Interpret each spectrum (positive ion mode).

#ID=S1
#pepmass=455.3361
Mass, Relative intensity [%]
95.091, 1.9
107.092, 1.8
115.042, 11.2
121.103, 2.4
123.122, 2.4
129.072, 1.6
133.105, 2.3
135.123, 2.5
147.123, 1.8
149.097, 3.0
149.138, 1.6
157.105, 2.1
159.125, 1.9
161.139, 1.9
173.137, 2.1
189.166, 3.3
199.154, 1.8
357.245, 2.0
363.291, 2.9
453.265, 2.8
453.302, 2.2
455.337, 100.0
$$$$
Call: Best ion formula, uncertain: C24H48NaO6+. This scan alone may not settle the call. Observed at 440 s.

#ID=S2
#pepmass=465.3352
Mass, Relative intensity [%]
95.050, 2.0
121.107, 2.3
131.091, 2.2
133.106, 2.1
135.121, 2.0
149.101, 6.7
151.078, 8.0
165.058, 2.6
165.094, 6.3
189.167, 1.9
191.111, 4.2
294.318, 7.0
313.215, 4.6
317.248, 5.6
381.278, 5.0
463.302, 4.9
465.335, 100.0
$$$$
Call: Best ion formula, uncertain: C29H46NaO3+. Another ion of the same compound would help confirm this. Observed at 441 s.

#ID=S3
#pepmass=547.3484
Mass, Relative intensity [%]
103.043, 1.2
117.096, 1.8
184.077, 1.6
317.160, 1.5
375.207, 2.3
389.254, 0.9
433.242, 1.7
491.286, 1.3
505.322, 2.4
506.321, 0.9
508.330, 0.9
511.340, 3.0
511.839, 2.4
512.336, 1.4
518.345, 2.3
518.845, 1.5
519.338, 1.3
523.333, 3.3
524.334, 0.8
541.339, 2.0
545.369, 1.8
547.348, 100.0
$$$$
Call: Precursor loses C4H8 to 491.286. Observed at 442 s.

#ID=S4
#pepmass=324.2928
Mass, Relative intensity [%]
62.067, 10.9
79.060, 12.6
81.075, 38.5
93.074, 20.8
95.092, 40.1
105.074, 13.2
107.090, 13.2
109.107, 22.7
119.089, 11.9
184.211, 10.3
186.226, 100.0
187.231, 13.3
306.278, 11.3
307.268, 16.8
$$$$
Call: Composition C20H38NO2+; not identified further. Much of the strong signal is not assigned to this ion. Observed at 450 s.

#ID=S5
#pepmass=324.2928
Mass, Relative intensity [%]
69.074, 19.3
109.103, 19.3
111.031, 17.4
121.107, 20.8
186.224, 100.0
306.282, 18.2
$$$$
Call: Best ion formula, uncertain: C20H38NO2+. Observed at 452 s.
Fragment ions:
109.103: C8H13+
186.224: C12H28N+
306.282: C20H36NO+

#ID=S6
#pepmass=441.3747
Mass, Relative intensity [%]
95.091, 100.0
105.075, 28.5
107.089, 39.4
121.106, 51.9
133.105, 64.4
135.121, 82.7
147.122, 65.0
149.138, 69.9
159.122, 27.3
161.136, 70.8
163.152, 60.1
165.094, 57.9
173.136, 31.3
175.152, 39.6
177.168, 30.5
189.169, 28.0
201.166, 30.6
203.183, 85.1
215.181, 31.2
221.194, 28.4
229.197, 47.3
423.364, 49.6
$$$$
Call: Composition C30H49O2+; not identified further. This scan alone may not settle the call. Much of the strong signal is not assigned to this ion. Observed at 455 s.

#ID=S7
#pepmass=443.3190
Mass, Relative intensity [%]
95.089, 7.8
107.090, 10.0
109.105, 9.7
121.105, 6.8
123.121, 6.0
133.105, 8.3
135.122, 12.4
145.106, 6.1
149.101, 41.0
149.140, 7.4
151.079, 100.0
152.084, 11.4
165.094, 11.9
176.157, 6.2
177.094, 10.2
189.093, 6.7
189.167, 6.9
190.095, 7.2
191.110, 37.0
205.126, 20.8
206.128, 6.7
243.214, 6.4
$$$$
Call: Best ion formula, uncertain: C28H43O4+. This scan alone may not settle the call. Much of the strong signal is not assigned to this ion. Observed at 473 s.

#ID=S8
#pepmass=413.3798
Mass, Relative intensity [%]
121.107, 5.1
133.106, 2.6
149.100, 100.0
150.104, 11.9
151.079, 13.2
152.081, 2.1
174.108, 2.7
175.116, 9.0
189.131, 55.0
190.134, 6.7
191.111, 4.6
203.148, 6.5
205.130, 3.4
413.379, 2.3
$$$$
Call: Best ion formula, uncertain: C29H49O+. This scan alone may not settle the call. Much of the strong signal is not assigned to this ion. Observed at 481 s.

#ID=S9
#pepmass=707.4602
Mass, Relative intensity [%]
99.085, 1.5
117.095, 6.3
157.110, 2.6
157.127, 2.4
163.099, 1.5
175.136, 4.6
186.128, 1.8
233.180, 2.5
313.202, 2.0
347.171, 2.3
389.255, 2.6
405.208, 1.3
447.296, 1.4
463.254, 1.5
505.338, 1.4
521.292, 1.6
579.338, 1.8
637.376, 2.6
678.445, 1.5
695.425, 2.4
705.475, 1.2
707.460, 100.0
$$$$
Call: Best ion formula, uncertain: C34H68NaO13+. This scan alone may not settle the call. Observed at 488 s.

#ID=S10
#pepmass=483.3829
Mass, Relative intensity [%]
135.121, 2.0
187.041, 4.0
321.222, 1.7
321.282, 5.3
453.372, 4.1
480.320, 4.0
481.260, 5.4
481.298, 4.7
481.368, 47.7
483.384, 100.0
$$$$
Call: Best ion formula, uncertain: C30H52NaO3+. This scan alone may not settle the call. Observed at 490 s.

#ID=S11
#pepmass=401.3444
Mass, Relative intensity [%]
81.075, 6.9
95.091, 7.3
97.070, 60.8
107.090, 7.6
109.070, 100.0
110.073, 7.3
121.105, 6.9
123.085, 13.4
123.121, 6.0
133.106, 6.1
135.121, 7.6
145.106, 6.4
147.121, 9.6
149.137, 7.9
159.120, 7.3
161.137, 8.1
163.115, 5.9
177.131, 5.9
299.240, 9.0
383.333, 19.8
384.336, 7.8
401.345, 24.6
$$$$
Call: Ion C27H45O2+, likely [M+H]+ of C27H44O2; structure open. Much of the strong signal is not assigned to this ion. Observed at 492 s.

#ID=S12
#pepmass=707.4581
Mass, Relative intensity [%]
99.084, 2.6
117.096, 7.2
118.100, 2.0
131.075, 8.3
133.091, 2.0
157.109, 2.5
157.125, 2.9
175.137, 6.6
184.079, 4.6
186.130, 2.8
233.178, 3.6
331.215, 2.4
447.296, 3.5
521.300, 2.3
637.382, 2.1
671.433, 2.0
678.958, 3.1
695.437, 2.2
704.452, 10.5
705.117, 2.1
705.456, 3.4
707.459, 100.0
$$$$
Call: Best ion formula, uncertain: C34H68NaO13+. This scan alone may not settle the call. Observed at 495 s.

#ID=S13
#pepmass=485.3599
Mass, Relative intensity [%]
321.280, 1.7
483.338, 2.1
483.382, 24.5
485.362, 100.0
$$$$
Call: Composition C29H50NaO4+; not identified further. Another ion of the same compound would help confirm this. Observed at 497 s.

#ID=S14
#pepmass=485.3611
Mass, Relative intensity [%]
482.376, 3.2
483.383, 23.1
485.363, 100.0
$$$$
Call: Composition C29H50NaO4+; not identified further. Another ion of the same compound would help confirm this. Observed at 499 s.

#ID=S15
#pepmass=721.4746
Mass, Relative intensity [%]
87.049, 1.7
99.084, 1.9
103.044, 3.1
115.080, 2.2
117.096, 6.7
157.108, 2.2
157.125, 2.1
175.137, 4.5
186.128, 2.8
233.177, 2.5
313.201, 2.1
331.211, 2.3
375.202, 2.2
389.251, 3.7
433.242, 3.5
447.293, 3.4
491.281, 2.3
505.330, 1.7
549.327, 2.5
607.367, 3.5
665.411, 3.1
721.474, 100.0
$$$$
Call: Precursor loses C4H8 to 665.411. Observed at 512 s.

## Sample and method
Source: Mus musculus
MS platform: impact
This injection: treatment: uninfected control; infection phase: post; latitude and longitude as deposited: 32.84 N, 117.26 W; extract: 50% methanol; material: feces; time: day 90 post-infection; method: LC-MS C18 positive ESI, maXis Impact; health: healthy
Tags: Chagas, fecal, Trypanosoma cruzi
